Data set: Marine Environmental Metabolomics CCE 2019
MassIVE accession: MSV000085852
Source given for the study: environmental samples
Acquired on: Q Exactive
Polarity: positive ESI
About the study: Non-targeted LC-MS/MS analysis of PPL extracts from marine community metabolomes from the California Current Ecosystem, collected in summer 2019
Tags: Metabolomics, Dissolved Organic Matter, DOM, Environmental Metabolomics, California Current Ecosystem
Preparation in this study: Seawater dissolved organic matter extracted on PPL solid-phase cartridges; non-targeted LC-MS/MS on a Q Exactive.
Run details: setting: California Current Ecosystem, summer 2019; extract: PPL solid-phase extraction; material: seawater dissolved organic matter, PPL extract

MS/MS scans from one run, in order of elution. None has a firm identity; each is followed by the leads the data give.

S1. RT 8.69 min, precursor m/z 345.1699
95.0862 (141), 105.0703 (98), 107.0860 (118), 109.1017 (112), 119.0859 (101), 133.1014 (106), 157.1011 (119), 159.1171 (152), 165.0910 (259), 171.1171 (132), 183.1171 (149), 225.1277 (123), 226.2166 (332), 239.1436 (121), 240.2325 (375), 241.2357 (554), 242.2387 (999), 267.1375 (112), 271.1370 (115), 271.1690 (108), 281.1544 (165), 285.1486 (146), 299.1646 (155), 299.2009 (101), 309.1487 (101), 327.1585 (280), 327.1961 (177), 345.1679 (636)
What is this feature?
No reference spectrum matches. Formula: undetermined. Losses from the precursor: CH2O2 to 299.1646, C2H4O2 to 285.1486, CH2O2 + H2O to 281.1544, C6H10O5 to 183.1171. Low-mass fragments fit 171.1171 C13H15+, 159.1171 C12H15+, 157.1011 C12H13+, 133.1014 C10H13+, 119.0859 C9H11+, 109.1017 C8H13+, 107.0860 C8H11+, 105.0703 C8H9+, 95.0862 C7H11+.

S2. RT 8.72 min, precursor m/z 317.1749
81.0705 (172, C6H9+), 95.0860 (166, C7H11+), 119.0858 (227, C9H11+), 121.1013 (155, C9H13+), 133.1012 (211, C10H13+), 135.0804 (158, C9H11O+), 145.1016 (216), 147.1169 (170, C11H15+), 157.1013 (213, C12H13+), 159.1167 (173, C12H15+), 169.1010 (151, C13H13+), 171.1168 (164, C13H15+), 173.0962 (191, C12H13O+), 187.1118 (165, C13H15O+), 197.1326 (232, C15H17+), 211.1120 (163, C15H15O+), 211.1475 (181), 239.1422 (153), 243.1379 (160, C16H19O2+ (C3H6O2 lost)), 253.1590 (228, C18H21O+ (CH2O2 + H2O lost)), 257.1534 (249, C17H21O2+ (C2H4O2 lost)), 271.1333 (185, C17H19O3+ (C2H6O lost)), 271.1692 (338, C18H23O2+ (CH2O2 lost)), 281.1540 (169, C19H21O2+ (2 H2O lost)), 299.1278 (180), 299.1642 (531, C19H23O3+ (H2O lost)), 299.2004 (185), 317.1749 (999, C19H25O4+ precursor)
Identity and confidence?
Likely formula C19H24O4 ([M+H]+, ion C19H25O4+). Estimated probability 0.75.

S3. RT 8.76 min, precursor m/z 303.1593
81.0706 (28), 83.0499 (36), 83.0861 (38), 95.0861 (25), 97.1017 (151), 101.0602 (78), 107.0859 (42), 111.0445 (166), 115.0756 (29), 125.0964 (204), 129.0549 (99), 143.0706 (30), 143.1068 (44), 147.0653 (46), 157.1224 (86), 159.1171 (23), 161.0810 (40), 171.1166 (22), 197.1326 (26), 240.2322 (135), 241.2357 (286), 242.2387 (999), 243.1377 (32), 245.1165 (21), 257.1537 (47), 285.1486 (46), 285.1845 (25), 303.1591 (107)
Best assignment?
Composition C18H23O4+; not identified further. A better scan would help confirm this. Much of the strong signal is not assigned to this ion.

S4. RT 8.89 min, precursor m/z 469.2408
81.0705 (111, C6H9+), 83.0499 (62, C5H7O+), 93.0704 (102, C7H9+), 95.0495 (75, C6H7O+), 95.0862 (126, C7H11+), 105.0706 (85, C8H9+), 107.0861 (110, C8H11+), 109.1014 (88, C8H13+), 111.0812 (64, C7H11O+), 121.1014 (88, C9H13+), 123.0808 (75, C8H11O+), 133.1010 (89, C10H13+), 143.0860 (66, C11H11+), 145.1014 (145), 147.0801 (69, C10H11O+), 149.0963 (82, C10H13O+), 159.0816 (68, C11H11O+), 159.1178 (67, C12H15+), 163.1124 (81, C11H15O+), 173.1317 (68), 183.1185 (61), 185.1333 (61, C14H17+), 187.1126 (64, C13H15O+), 199.1125 (71, C14H15O+), 201.0923 (60, C13H13O2+), 223.1110 (69), 451.2079 (126), 469.2420 (999, C22H38NaO9+ precursor)
What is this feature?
Tentative composition C22H38NaO9+. This spectrum alone may not be enough to confirm it. Estimated probability 0.58.

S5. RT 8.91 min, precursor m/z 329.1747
81.0705 (156, C6H9+), 93.0704 (114, C7H9+), 95.0497 (103, C6H7O+), 95.0861 (155, C7H11+), 107.0860 (115, C8H11+), 109.0652 (108, C7H9O+), 119.0858 (104, C9H11+), 121.1014 (112, C9H13+), 123.0808 (127, C8H11O+), 133.1016 (129, C10H13+), 140.1072 (218), 141.1105 (137), 145.1012 (130), 157.1015 (133, C12H13+), 158.1178 (719), 159.1213 (523), 173.0958 (114, C12H13O+), 176.1283 (301), 177.1315 (221), 209.1335 (128, C16H17+), 223.1480 (155, C17H19+), 265.1595 (134, C19H21O+ (CH2O2 + H2O lost)), 269.1541 (214, C18H21O2+ (C2H4O2 lost)), 283.1697 (219, C19H23O2+ (CH2O2 lost)), 311.1287 (106), 311.1646 (312, C20H23O3+ (H2O lost)), 311.2400 (142), 329.1740 (999, C20H25O4+ precursor)
Which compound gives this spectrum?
Composition C20H25O4+; not identified further. A better scan would help confirm this. Estimated probability 0.97.

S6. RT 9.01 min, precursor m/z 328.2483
76.0400 (436), 81.0705 (156, C6H9+), 95.0860 (244, C7H11+), 107.0860 (146, C8H11+), 109.1015 (112, C8H13+), 119.0856 (81, C9H11+), 121.1014 (142, C9H13+), 123.1171 (96, C9H15+), 133.1013 (105, C10H13+), 135.1170 (93, C10H15+), 149.0962 (426, C10H13O+), 159.1170 (89, C12H15+), 161.1327 (104, C12H17+), 187.1482 (81), 191.1069 (146), 201.1638 (211, C15H21+), 215.1432 (135, C15H19O+), 217.1953 (129, C16H25+), 219.1013 (120), 229.1589 (611, C16H21O+ (C2H13NO3 lost)), 233.1174 (122), 235.2059 (107, C16H27O+ (C2H7NO3 lost)), 247.1691 (366, C16H23O2+ (C2H11NO2 lost)), 257.1538 (275), 265.1801 (95, C16H25O3+ (C2H9NO lost)), 275.1641 (999), 293.1748 (652), 311.1855 (393)
Annotation?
Tentative composition C18H34NO4+. Estimated probability 0.59.

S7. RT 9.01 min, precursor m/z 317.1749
81.0707 (205, C6H9+), 95.0862 (240, C7H11+), 105.0705 (160, C8H9+), 107.0859 (224, C8H11+), 109.1016 (208, C8H13+), 119.0858 (261, C9H11+), 121.1015 (158, C9H13+), 133.1013 (231, C10H13+), 145.1011 (179), 157.1015 (180, C12H13+), 169.1020 (165, C13H13+), 171.1171 (240, C13H15+), 183.1166 (186, C14H15+), 185.1320 (164, C14H17+), 187.1124 (154, C13H15O+), 197.1323 (157, C15H17+), 211.1126 (156, C15H15O+), 211.1487 (180, C16H19+), 239.1431 (193, C17H19O+ (C2H6O3 lost)), 253.1588 (214, C18H21O+ (CH2O2 + H2O lost)), 257.1181 (177, C16H17O3+ (C3H8O lost)), 257.1531 (280), 271.1339 (163, C17H19O3+ (C2H6O lost)), 271.1697 (599, C18H23O2+ (CH2O2 lost)), 281.1544 (248, C19H21O2+ (2 H2O lost)), 299.1648 (594, C19H23O3+ (H2O lost)), 299.2002 (170), 317.1750 (999, C19H25O4+ precursor)
Which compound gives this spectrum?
Likely formula C19H24O4 ([M+H]+, ion C19H25O4+). Estimated probability 0.74.

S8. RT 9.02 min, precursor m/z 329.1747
93.0703 (118, C7H9+), 95.0497 (118, C6H7O+), 95.0859 (159, C7H11+), 105.0705 (113, C8H9+), 107.0861 (170, C8H11+), 119.0858 (125, C9H11+), 121.1014 (120, C9H13+), 133.1010 (147, C10H13+), 145.1016 (151), 149.0962 (109, C10H13O+), 157.1021 (155, C12H13+), 159.1169 (137, C12H15+), 171.1169 (112, C13H15+), 183.1176 (131, C14H15+), 195.1170 (170, C15H15+), 209.1328 (112, C16H17+), 223.1481 (137, C17H19+), 227.1074 (125, C15H15O2+), 230.1626 (190), 248.1727 (133), 255.1384 (123, C17H19O2+ (C3H6O2 lost)), 265.1590 (169, C19H21O+ (CH2O2 + H2O lost)), 269.1538 (170, C18H21O2+ (C2H4O2 lost)), 276.1683 (419), 283.1694 (346, C19H23O2+ (CH2O2 lost)), 294.1789 (275), 311.1642 (314, C20H23O3+ (H2O lost)), 329.1740 (999, C20H25O4+ precursor)
What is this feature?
Composition C20H25O4+; not identified further. Estimated probability 1.00.
